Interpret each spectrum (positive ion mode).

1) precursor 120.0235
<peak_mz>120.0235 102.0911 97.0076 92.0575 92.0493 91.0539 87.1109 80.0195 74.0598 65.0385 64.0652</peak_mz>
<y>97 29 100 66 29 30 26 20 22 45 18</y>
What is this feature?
Unknown. Retention 4.1 min.

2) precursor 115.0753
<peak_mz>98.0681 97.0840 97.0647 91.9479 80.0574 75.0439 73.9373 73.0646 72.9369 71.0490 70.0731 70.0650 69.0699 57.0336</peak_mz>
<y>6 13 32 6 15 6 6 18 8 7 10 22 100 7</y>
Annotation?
Losses from the precursor: H2O to 97.0647, C2H2O to 73.0646, CH2O2 to 69.0699. Low-mass fragments fit 97.0647 C6H9O+, 75.0439 C3H7O2+, 73.0646 C4H9O+, 71.0490 C4H7O+, 70.0650 C4H8N+, 69.0699 C5H9+, 57.0336 C3H5O+. Retention 4.1 min.

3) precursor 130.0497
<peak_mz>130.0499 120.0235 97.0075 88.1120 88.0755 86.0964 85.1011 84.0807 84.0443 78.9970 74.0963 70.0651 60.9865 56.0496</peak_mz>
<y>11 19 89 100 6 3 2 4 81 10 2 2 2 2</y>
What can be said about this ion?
C5H8NO3+; most likely C5H7NO3 as [M+H]+. No structure assigned. Retention 4.2 min.

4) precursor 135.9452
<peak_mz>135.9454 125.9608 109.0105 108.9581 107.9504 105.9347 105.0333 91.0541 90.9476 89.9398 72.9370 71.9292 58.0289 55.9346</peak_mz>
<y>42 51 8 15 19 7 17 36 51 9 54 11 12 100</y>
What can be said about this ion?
Reads as inorganic or metal-containing ion. Confidence 0.80. Retention 4.2 min.

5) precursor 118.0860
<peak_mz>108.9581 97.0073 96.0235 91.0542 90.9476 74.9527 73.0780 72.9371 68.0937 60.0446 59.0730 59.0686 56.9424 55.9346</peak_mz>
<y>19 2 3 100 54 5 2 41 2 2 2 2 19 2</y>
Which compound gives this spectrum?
Tentative composition C5H12NO2+. Some main peaks are unassigned, so the spectrum may be mixed. Retention 4.2 min.

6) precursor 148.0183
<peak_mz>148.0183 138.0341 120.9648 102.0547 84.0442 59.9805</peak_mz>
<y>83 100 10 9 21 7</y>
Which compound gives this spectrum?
Unassigned. Retention 4.2 min.

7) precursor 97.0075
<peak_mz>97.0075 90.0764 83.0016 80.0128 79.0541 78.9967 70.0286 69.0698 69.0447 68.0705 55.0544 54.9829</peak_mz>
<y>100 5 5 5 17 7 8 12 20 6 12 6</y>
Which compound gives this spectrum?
Losses from the precursor: H2O to 78.9967. Retention 4.1 min.

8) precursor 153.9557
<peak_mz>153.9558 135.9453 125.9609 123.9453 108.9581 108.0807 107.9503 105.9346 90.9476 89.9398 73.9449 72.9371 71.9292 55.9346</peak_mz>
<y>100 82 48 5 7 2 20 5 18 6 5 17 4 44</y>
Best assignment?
Probably not a sample metabolite as such: iron adduct ion, FeC2H5NO2Na+. Confidence 0.97. Retention 4.2 min.

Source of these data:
Organism: Komagataella phaffii
Mass spectrometer: Q Exactive HF
Preparation in this study: Acquity HSS T3 reverse phase column (2.1 x 150 mm, 1.8 um); A: water 0.1% formic acid, B: 95% acetonitrile; Q Exactive HF, DDA, positive mode.
Sample: method: reverse phase, positive mode, DDA, Q Exactive HF
Study: Komagataella phaffii metabolites RP ACN
